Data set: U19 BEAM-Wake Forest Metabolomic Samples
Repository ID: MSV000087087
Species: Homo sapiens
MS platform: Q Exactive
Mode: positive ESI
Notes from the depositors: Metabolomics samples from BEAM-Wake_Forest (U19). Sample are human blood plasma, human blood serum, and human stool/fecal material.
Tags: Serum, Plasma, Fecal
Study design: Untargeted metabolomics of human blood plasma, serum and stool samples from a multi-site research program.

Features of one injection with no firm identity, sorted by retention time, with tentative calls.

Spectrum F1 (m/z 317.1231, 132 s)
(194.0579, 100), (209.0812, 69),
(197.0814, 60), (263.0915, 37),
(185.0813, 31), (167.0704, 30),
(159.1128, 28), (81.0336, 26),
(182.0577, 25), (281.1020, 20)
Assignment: Mass differences fit 2 H2O to 281.1020, 3 H2O to 263.0915, C5H8O4 to 185.0813. Low-mass fragments fit 159.1128 C7H15N2O2+, 81.0336 C5H5O+. Formula: undetermined. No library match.

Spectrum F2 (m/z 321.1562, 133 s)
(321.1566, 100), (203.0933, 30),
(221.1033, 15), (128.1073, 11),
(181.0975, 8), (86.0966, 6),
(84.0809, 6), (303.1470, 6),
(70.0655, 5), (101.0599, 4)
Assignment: Mass differences fit H2O to 303.1470. Candidate ion formulas, none certain: C15H21N4O4+ 0.88. The first would be C15H20N4O4 as [M+H]+. Assuming C15H21N4O4+: fragment formulas: 221.1033 C10H13N4O2+, 203.0933 C10H11N4O+, 181.0975 C9H13N2O2+, 128.1073 C7H14NO+, 101.0599 C5H9O2+, 86.0966 C5H12N+, 84.0809 C5H10N+, 70.0655 C4H8N+. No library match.

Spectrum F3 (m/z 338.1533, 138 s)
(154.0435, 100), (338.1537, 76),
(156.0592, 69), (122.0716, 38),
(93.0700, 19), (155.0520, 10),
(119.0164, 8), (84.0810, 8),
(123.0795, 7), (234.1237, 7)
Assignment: Ion C16H24N3O3S+, likely [M+H]+ of C16H23N3O3S; structure open.
Candidates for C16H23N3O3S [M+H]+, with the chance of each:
- CC(C)(C)OC(=O)N1CCn2ncc(SC3CCC(=O)C3)c2C1, p=10%
- O=C(NCc1nnc(C2CC2)s1)C1CCC2(CC1)COCCO2, p=8%
- something else, p=82%
Annotated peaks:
- 338.1537 = C16H24N3O3S+ (precursor)
- 234.1237 = C12H16N3O2+
- 156.0592 = C6H10N3S+
- 155.0520 = C8H11OS+
- 154.0435 = C6H8N3S+
- 122.0716 = C6H8N3+
- 119.0164 = C4H7O2S+
- 93.0700 = C7H9+
- 84.0810 = C5H10N+
